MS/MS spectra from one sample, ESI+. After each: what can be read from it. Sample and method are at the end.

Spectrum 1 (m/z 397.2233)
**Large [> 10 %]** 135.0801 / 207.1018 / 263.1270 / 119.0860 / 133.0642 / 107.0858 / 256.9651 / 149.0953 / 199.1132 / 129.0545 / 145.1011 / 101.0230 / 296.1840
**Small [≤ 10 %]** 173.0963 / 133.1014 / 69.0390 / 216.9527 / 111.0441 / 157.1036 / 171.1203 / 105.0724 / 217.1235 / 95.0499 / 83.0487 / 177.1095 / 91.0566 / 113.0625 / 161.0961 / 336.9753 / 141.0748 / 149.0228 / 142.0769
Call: By mass alone: 145.1011 C11H13+, 133.1014 C10H13+, 119.0860 C9H11+, 107.0858 C8H11+, 101.0230 C4H5O3+. Tentative formulas, best first: C22H29N4O3+, score 0.21; C21H33O7+, score 0.10. Observed at 87 s.

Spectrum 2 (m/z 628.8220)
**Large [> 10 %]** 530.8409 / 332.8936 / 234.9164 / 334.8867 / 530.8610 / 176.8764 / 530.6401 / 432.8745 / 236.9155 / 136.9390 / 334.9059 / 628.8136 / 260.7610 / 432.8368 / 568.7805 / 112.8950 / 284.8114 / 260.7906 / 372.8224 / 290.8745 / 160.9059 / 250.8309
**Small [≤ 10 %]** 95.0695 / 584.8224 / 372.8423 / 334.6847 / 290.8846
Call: Reads as inorganic or metal-containing ion. Observed at 27 s.

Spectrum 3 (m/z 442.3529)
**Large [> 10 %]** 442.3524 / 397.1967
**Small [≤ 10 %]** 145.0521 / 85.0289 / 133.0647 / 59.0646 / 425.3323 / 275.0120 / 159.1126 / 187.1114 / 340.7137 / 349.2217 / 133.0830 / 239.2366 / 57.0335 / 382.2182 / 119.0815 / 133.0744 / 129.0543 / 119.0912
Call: By mass alone: 119.0815 C4H11N2O2+, 85.0289 C4H5O2+, 57.0335 C3H5O+. Observed at 77 s.

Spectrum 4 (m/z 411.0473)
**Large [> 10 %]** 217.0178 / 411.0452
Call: Tentative formulas, best first: C16H15N2O9S+, score 0.19. Observed at 90 s.

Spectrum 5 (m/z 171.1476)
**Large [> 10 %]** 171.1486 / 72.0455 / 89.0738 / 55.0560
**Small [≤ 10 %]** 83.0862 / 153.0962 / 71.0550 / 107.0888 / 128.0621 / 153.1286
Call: No confident match or formula. Observed at 9 s.

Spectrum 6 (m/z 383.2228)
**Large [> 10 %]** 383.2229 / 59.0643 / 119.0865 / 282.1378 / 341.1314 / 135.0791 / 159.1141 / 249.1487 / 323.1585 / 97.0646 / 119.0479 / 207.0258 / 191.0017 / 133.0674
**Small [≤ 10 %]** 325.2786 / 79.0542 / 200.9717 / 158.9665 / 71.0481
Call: By mass alone: 119.0865 C9H11+, 79.0542 C6H7+. Observed at 92 s.

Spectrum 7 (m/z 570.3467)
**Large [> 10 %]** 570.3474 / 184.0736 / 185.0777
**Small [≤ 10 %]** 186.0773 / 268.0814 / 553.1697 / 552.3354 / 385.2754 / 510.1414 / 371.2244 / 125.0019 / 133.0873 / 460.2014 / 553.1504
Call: Composition C30H51NO7P+; not identified further. The selected precursor is its M+2 isotope peak. Observed at 70 s.

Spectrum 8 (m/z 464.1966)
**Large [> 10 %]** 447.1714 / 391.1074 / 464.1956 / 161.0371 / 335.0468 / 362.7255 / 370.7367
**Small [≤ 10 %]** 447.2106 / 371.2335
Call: Neutral losses: NH3 to 447.1714. Tentative formulas, best first: C24H31N3NaO3S+, score 0.20. Observed at 84 s.

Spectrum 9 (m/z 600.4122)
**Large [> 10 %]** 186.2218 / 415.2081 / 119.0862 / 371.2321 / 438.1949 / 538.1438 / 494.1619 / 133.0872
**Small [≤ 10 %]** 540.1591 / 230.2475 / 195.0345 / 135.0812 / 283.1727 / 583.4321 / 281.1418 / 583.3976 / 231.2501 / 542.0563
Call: By mass alone: 135.0812 C9H11O+, 133.0872 C6H13O3+, 119.0862 C9H11+. Observed at 52 s.

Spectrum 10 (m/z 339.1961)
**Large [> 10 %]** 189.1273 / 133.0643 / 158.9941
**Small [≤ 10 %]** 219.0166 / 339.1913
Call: Tentative formulas, best first: C22H27O3+, score 0.50. Observed at 95 s.

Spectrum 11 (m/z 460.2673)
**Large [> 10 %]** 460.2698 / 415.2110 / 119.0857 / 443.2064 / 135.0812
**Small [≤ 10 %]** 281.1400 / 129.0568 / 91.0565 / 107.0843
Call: Neutral losses: C2H7N to 415.2110. Main product ions: 415.2110 C24H31O6+, 281.1400 C15H21O5+, 135.0812 C9H11O+, 119.0857 C9H11+. Tentative composition C26H38NO6+. Observed at 46 s.

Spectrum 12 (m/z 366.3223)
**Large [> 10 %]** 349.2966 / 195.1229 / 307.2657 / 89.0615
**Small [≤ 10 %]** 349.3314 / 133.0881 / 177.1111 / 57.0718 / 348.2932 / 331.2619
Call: Neutral losses: NH3 to 349.2966. Observed at 95 s.

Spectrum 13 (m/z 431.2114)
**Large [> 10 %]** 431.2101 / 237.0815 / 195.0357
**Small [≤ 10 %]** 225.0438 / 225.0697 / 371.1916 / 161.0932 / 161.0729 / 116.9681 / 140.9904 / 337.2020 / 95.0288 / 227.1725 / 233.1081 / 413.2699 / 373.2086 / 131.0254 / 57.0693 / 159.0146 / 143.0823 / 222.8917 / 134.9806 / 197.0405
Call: Neutral losses: C2H4O2 to 371.1916. By mass alone: 57.0693 C4H9+. Observed at 99 s.

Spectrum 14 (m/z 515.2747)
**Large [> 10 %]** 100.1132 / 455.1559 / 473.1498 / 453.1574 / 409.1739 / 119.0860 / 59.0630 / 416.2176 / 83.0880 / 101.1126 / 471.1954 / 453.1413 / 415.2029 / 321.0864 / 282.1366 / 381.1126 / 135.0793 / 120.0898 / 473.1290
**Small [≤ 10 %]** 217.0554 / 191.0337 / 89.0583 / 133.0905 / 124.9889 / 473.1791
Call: By mass alone: 119.0860 C9H11+, 100.1132 C6H14N+. Observed at 52 s.

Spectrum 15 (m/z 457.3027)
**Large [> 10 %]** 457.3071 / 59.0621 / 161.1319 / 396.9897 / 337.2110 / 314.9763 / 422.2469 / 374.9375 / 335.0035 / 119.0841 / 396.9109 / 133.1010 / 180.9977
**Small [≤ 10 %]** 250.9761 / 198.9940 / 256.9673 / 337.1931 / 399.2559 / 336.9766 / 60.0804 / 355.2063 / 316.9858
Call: By mass alone: 133.1010 C10H13+, 60.0804 C3H10N+. Observed at 77 s.

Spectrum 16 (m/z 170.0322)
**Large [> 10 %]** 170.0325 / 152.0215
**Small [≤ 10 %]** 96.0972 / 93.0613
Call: Neutral losses: H2O to 152.0215. Likely Creatine, CN(CC(=O)O)C(=N)N (C4H9N3O2, [M+K]+). Class: Carboxylic acids and derivatives. This ion alone may not settle the call. Observed at 23 s.

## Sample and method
This injection: method: positive ion mode; run type: pooled QC
Study: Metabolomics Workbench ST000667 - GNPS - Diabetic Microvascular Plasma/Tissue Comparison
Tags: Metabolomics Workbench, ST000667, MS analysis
